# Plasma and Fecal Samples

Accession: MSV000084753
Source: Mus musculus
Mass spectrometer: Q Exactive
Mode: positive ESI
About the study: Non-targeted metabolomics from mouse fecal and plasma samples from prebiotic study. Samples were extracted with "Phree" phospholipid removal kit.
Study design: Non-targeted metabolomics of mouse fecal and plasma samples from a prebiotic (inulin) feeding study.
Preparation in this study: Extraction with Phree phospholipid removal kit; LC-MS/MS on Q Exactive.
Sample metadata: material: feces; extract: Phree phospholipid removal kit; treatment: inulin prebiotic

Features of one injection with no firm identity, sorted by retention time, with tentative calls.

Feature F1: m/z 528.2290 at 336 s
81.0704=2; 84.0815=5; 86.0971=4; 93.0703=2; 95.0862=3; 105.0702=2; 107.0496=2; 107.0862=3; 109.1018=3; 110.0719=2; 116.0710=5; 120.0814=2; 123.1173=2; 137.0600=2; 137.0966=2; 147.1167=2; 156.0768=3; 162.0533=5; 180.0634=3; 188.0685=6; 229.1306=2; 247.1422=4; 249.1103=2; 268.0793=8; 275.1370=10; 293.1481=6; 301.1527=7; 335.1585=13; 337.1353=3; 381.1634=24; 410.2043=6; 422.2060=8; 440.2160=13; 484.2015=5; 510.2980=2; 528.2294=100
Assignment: Small ions: 156.0768 C6H10N3O2+, 147.1167 C11H15+, 137.0966 C9H13O+, 123.1173 C9H15+, 120.0814 C8H10N+, 116.0710 C5H10NO2+, 109.1018 C8H13+, 107.0862 C8H11+, 107.0496 C7H7O+, 105.0702 C8H9+, 95.0862 C7H11+, 93.0703 C7H9+, 86.0971 C5H12N+, 84.0815 C5H10N+, 81.0704 C6H9+. Commonly read as 86.0971 (leucine or isoleucine immonium), 84.0815 (lysine or pipecolate immonium), though other structures fit. Formula: undetermined. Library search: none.

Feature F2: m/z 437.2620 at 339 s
81.0706=4 C6H9+; 83.0863=3; 84.0816=2; 93.0704=3; 95.0861=3; 97.1017=5 C7H13+; 98.1053=3; 99.0810=4 C6H11O+; 107.0861=3 C8H11+; 123.0555=7 C6H7N2O+; 124.0397=76 C6H6NO2+; 125.0432=27; 125.0964=6 C8H13O+; 126.0999=4; 151.0481=5 C5H8N2NaO2+; 152.0321=4 C5H7NNaO3+; 169.0586=5 C5H10N2NaO3+; 189.1122=4 C9H17O4+; 190.1158=3; 290.2094=10 C16H29NNaO2+ loss of C5H9NO4; 291.1933=5; 309.2036=8; 355.1868=2; 392.2402=5 C20H35NNaO5+ loss of CH3NO; 419.2482=2; 420.2359=10 C21H35NNaO6+ loss of NH3; 437.2613=100 C21H38N2NaO6+ precursor
Assignment: Tentative composition C21H38N2NaO6+. This ion alone may not settle the call. Estimated probability 0.66.

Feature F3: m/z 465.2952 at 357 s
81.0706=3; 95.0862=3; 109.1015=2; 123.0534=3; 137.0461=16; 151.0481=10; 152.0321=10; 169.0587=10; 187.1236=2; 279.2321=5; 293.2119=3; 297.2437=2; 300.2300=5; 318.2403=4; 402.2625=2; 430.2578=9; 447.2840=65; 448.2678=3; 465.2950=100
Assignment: Precursor loses H2O to 447.2840, H2O + NH3 to 430.2578. Formula: undetermined. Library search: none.

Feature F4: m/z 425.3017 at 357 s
81.0706=9 C6H9+; 83.0611=14 C4H7N2+; 84.0451=43 C4H6NO+; 93.0705=4; 95.0861=11 C7H11+; 101.0715=10 C4H9N2O+; 102.0555=15 C4H8NO2+; 107.0860=3; 109.1017=5 C8H13+; 113.0714=13 C5H9N2O+; 117.0914=4 C6H13O2+; 121.1016=5 C9H13+; 129.0661=53 C5H9N2O2+; 130.0501=100 C5H8NO3+; 135.1170=3; 147.0447=4 C9H7O2+; 147.0766=49 C5H11N2O3+; 147.1168=3; 161.1328=3; 177.0550=5 C10H9O3+; 261.2215=7 C18H29O+ loss of C5H12N2O4; 279.2323=4 C18H31O2+ loss of C5H10N2O3; 390.2643=4; 407.2940=4; 408.2741=3; 425.3019=12 C23H41N2O5+ precursor
Assignment: Ion C23H41N2O5+, likely [M+H]+ of C23H40N2O5; structure open. Estimated probability 0.89.

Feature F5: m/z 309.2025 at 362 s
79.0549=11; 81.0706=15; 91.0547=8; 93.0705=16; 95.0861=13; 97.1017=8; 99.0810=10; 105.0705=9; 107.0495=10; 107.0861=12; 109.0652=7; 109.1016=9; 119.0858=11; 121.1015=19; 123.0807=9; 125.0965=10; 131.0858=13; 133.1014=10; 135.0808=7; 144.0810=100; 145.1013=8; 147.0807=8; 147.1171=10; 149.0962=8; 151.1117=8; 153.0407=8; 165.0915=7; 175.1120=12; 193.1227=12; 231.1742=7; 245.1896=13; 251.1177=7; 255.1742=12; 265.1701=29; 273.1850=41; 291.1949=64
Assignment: Small ions: 125.0965 C8H13O+, 109.1016 C8H13+, 109.0652 C7H9O+, 107.0861 C8H11+, 107.0495 C7H7O+, 105.0705 C8H9+, 99.0810 C6H11O+, 97.1017 C7H13+, 95.0861 C7H11+, 93.0705 C7H9+, 91.0547 C7H7+, 81.0706 C6H9+, 79.0549 C6H7+. Formula: undetermined. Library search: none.

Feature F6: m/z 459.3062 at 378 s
79.0549=5 C6H7+; 81.0705=10 C6H9+; 83.0610=33 C4H7N2+; 84.0451=77 C4H6NO+; 93.0705=10 C7H9+; 95.0861=11 C7H11+; 101.0715=18 C4H9N2O+; 102.0555=17 C4H8NO2+; 107.0861=10 C8H11+; 109.1016=6 C8H13+; 117.1027=30 C5H13N2O+; 119.0860=5 C9H11+; 121.1016=26 C9H13+; 129.0661=78 C5H9N2O2+; 130.0501=100 C5H8NO3+; 133.1014=6 C10H13+; 135.1171=18 C10H15+; 147.0766=60 C5H11N2O3+; 147.1168=6 C11H15+; 149.1326=6 C11H17+; 151.1121=7 C10H15O+; 159.1175=5 C12H15+; 241.1953=6 C18H25+; 259.2057=8; 276.2328=6 C18H30NO+ loss of C5H13NO6; 277.2164=62 C18H29O2+ loss of C5H14N2O5; 285.1854=7; 294.2429=53 C18H32NO2+ loss of C5H11NO5; 312.2535=17 C18H34NO3+ loss of C5H9NO4; 360.2540=5 C22H34NO3+ loss of CH9NO4; 378.2659=6 C22H36NO4+ loss of CH7NO3; 405.2752=62 C23H37N2O4+ loss of 3 H2O; 423.2856=22 C23H39N2O5+ loss of 2 H2O; 424.2702=5 C23H38NO6+ loss of H2O + NH3; 427.3163=10; 441.2979=17 C23H41N2O6+ loss of H2O
Assignment: Ion C23H43N2O7+, likely [M+H]+ of C23H42N2O7; structure open. Estimated probability 0.89.

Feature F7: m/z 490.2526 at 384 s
81.0705=5 C6H9+; 84.0814=8 C5H10N+; 86.0972=13 C5H12N+; 93.0706=5 C7H9+; 95.0861=7 C7H11+; 100.0761=5 C5H10NO+; 105.0703=4 C8H9+; 107.0859=5 C8H11+; 109.1014=8 C8H13+; 116.0709=8 C5H10NO2+; 119.0860=4 C9H11+; 120.0811=8 C8H10N+; 121.1016=5 C9H13+; 125.0965=5 C8H13O+; 127.1120=4; 133.1013=4; 135.1171=4; 140.0708=26 C7H10NO2+; 145.1013=4 C11H13+; 147.1166=4; 149.0964=4 C10H13O+; 156.1022=36 C8H14NO2+; 166.0862=6 C9H12NO2+; 184.0972=100 C9H14NO3+; 190.0712=5 C7H12NO5+; 211.1079=23 C10H15N2O3+; 263.1409=6 C14H19N2O3+; 264.1433=6; 269.1866=12 C14H25N2O3+; 297.1798=42; 325.1747=10; 347.1082=5; 437.2530=5; 449.2275=27 C23H33N2O7+ loss of C2H3N; 462.2599=9 C24H36N3O6+ loss of CO; 490.2511=5 C25H36N3O7+ precursor
Assignment: Tentative composition C25H36N3O7+. Estimated probability 0.73.

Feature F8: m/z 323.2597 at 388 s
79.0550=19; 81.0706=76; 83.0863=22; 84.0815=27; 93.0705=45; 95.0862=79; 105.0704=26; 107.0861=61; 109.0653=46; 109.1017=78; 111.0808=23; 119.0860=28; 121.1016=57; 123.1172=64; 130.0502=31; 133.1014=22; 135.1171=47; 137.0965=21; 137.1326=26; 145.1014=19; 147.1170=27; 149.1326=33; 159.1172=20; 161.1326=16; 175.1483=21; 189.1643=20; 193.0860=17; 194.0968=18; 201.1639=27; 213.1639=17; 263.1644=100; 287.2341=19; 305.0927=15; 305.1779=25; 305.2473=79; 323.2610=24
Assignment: Small ions: 161.1326 C12H17+, 149.1326 C11H17+, 147.1170 C11H15+, 137.1326 C10H17+, 137.0965 C9H13O+, 135.1171 C10H15+, 133.1014 C10H13+, 123.1172 C9H15+, 121.1016 C9H13+, 119.0860 C9H11+, 111.0808 C7H11O+, 109.1017 C8H13+, 109.0653 C7H9O+, 107.0861 C8H11+, 105.0704 C8H9+, 95.0862 C7H11+, 93.0705 C7H9+, 84.0815 C5H10N+, 83.0863 C6H11+, 81.0706 C6H9+, 79.0550 C6H7+. Commonly read as 84.0815 (lysine or pipecolate immonium), though other structures fit. Formula: undetermined. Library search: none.

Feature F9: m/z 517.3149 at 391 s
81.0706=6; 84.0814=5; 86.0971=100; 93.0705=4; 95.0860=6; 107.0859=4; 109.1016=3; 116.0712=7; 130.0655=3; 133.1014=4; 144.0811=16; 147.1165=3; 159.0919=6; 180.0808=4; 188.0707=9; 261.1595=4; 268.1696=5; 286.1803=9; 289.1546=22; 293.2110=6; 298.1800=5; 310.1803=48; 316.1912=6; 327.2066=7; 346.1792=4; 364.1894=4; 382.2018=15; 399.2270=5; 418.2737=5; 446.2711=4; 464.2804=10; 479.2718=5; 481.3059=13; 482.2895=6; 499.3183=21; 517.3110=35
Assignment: Small ions: 159.0919 C10H11N2+, 144.0811 C10H10N+, 116.0712 C5H10NO2+, 95.0860 C7H11+, 86.0971 C5H12N+, 81.0706 C6H9+. Commonly read as 86.0971 (leucine or isoleucine immonium), though other structures fit. Formula: undetermined. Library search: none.

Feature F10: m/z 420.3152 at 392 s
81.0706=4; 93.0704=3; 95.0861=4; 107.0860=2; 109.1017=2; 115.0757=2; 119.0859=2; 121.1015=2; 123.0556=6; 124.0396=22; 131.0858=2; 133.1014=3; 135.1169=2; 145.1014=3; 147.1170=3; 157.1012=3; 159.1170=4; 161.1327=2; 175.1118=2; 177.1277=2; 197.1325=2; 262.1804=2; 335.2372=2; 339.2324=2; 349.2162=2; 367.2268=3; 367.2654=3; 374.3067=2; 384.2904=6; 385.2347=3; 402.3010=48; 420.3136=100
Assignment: Small ions: 159.1170 C12H15+, 157.1012 C12H13+, 147.1170 C11H15+, 145.1014 C11H13+, 135.1169 C10H15+, 133.1014 C10H13+, 124.0396 C6H6NO2+, 123.0556 C6H7N2O+, 95.0861 C7H11+, 93.0704 C7H9+, 81.0706 C6H9+. Formula: undetermined. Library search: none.

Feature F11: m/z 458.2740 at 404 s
79.0550=9 C6H7+; 81.0706=19 C6H9+; 84.0451=100 C4H6NO+; 91.0549=10 C7H7+; 93.0705=12 C7H9+; 95.0861=19 C7H11+; 102.0555=86 C4H8NO2+; 107.0860=11 C8H11+; 109.1017=10 C8H13+; 118.0866=8 C5H12NO2+; 119.0860=9 C9H11+; 121.1015=16 C9H13+; 130.0501=91 C5H8NO3+; 130.1230=12 C7H16NO+; 131.0858=9 C10H11+; 133.1014=13 C10H13+; 135.1169=10 C10H15+; 145.1012=10 C11H13+; 147.1168=9 C11H15+; 148.0606=75 C5H10NO4+; 149.0963=14 C10H13O+; 153.0914=7 C9H13O2+; 159.1166=11 C12H15+; 163.1122=10 C11H15O+; 173.1328=8 C13H17+; 214.0501=12 C12H8NO3+; 257.1901=12; 275.2007=78 C18H27O2+ loss of C5H13NO6; 293.2111=62 C18H29O3+ loss of C5H11NO5; 311.2223=15 C18H31O4+ loss of C5H9NO4; 327.1349=8; 376.2484=22 C22H34NO4+ loss of CH6O4; 394.2568=8; 417.2614=70; 422.2526=11 C23H36NO6+ loss of 2 H2O; 440.2627=13
Assignment: Tentative composition C23H40NO8+. Estimated probability 0.57.

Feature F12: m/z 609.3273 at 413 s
180.1021=100 C10H14NO2+; 245.1287=10 C14H17N2O2+; 287.1392=41 C16H19N2O3+; 305.1503=48 C16H21N2O4+; 305.1853=6 C17H25N2O3+; 609.3253=10 C33H45N4O7+ precursor
Assignment: Tentative composition C33H45N4O7+. Likely class: Tetrapyrroles and derivatives. Estimated probability 0.79.

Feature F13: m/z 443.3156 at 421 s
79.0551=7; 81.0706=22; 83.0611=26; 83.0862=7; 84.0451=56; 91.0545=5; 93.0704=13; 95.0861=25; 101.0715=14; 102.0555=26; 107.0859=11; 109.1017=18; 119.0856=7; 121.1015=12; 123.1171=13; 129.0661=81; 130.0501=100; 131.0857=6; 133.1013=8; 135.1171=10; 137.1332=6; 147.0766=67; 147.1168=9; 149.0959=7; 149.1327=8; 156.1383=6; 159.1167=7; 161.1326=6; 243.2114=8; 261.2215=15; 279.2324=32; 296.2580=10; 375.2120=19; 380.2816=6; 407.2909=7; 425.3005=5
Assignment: Small ions: 161.1326 C12H17+, 159.1167 C12H15+, 149.1327 C11H17+, 147.1168 C11H15+, 147.0766 C5H11N2O3+, 137.1332 C10H17+, 135.1171 C10H15+, 133.1013 C10H13+, 131.0857 C10H11+, 130.0501 C5H8NO3+, 129.0661 C5H9N2O2+, 123.1171 C9H15+, 121.1015 C9H13+, 119.0856 C9H11+, 109.1017 C8H13+, 107.0859 C8H11+, 102.0555 C4H8NO2+, 101.0715 C4H9N2O+, 95.0861 C7H11+, 93.0704 C7H9+, 91.0545 C7H7+, 84.0451 C4H6NO+, 83.0862 C6H11+, 83.0611 C4H7N2+, 81.0706 C6H9+, 79.0551 C6H7+. Commonly read as 84.0451 (glutamate or glutamine fragment), though other structures fit. Formula: undetermined. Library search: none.

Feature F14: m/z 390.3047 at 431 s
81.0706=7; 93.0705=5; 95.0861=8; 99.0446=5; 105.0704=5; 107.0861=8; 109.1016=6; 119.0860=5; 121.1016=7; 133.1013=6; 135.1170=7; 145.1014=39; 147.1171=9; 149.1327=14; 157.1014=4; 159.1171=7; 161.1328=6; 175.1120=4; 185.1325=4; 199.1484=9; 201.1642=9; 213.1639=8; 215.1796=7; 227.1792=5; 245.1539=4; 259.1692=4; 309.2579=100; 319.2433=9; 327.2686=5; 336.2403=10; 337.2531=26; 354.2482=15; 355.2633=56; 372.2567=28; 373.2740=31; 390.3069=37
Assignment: Small ions: 161.1328 C12H17+, 159.1171 C12H15+, 149.1327 C11H17+, 147.1171 C11H15+, 145.1014 C11H13+, 135.1170 C10H15+, 133.1013 C10H13+, 121.1016 C9H13+, 119.0860 C9H11+, 109.1016 C8H13+, 107.0861 C8H11+, 105.0704 C8H9+, 95.0861 C7H11+, 81.0706 C6H9+. Formula: undetermined. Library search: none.

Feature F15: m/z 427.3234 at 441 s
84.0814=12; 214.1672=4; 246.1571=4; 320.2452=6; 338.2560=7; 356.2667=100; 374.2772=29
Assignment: Tentative composition C24H44NO5+. The selected precursor is its M+1 isotope peak.

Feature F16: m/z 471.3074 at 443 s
81.0706=22 C6H9+; 83.0610=32 C4H7N2+; 84.0451=62 C4H6NO+; 93.0705=17 C7H9+; 95.0861=25 C7H11+; 101.0715=21 C4H9N2O+; 102.0555=26 C4H8NO2+; 107.0861=15 C8H11+; 109.1016=19 C8H13+; 119.0859=14 C9H11+; 121.1017=20 C9H13+; 129.0662=97 C5H9N2O2+; 130.0502=100 C5H8NO3+; 131.0858=12 C10H11+; 133.1014=18 C10H13+; 135.1173=13 C10H15+; 145.1012=13 C11H13+; 147.0766=59 C5H11N2O3+; 147.1169=10 C11H15+; 149.0962=14 C10H13O+; 149.1328=9 C11H17+; 159.1170=14 C12H15+; 161.1324=9 C12H17+; 171.1167=10 C13H15+; 173.1336=12 C13H17+; 257.1906=14 C18H25O+; 275.2010=67 C18H27O2+ loss of C6H16N2O5; 292.2273=15 C18H30NO2+ loss of C6H13NO5; 293.2115=55 C18H29O3+ loss of C6H14N2O4; 310.2376=30 C18H32NO3+ loss of C6H11NO4; 311.2237=9 C18H31O4+ loss of C6H12N2O3; 325.2374=14 C19H33O4+ loss of C5H10N2O3; 376.2482=11 C22H34NO4+ loss of C2H9NO3; 403.2592=10 C23H35N2O4+ loss of CH8O3; 421.2695=22 C23H37N2O5+ loss of CH6O2; 453.3139=41
Assignment: Tentative composition C24H43N2O7+. Estimated probability 0.53.
